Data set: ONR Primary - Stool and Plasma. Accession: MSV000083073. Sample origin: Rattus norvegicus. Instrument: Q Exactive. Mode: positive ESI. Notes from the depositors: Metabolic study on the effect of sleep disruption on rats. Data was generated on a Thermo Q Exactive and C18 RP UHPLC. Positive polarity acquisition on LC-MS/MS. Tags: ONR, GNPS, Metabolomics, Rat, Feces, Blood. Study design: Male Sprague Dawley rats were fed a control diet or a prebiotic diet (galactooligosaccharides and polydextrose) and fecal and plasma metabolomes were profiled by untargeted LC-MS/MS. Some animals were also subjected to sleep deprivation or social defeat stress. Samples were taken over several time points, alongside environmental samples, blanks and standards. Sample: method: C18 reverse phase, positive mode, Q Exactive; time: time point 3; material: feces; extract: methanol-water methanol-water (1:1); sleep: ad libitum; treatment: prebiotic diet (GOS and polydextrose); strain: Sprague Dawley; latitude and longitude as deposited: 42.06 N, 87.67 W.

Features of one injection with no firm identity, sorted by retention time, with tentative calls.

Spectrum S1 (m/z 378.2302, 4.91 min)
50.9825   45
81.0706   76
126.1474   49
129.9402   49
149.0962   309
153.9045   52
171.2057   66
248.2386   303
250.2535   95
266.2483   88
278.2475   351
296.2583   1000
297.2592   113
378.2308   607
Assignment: Small ions: 149.0962 C10H13O+, 81.0706 C6H9+.

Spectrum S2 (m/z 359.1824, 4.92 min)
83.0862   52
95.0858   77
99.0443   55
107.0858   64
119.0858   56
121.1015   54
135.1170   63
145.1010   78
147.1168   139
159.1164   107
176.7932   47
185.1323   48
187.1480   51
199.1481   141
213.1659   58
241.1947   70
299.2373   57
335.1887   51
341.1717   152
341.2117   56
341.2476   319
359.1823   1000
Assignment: Tentative composition C19H28NaO5+.
Peak assignments: 359.1823 C19H28NaO5+ precursor | 241.1947 C18H25+ loss of CH3NaO5 | 199.1481 C15H19+ loss of C4H9NaO5 | 187.1480 C14H19+ loss of C5H9NaO5 | 185.1323 C14H17+ loss of C5H11NaO5 | 159.1164 C12H15+ | 147.1168 C11H15+ | 145.1010 C11H13+ | 135.1170 C10H15+ | 121.1015 C9H13+ | 119.0858 C9H11+ | 107.0858 C8H11+ | 99.0443 C5H7O2+ | 95.0858 C7H11+ | 83.0862 C6H11+

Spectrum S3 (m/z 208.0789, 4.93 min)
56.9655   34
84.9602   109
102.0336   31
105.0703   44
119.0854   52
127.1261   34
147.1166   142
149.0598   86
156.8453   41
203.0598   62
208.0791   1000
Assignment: Small ions: 119.0854 C9H11+, 105.0703 C8H9+, 102.0336 C7H4N+.
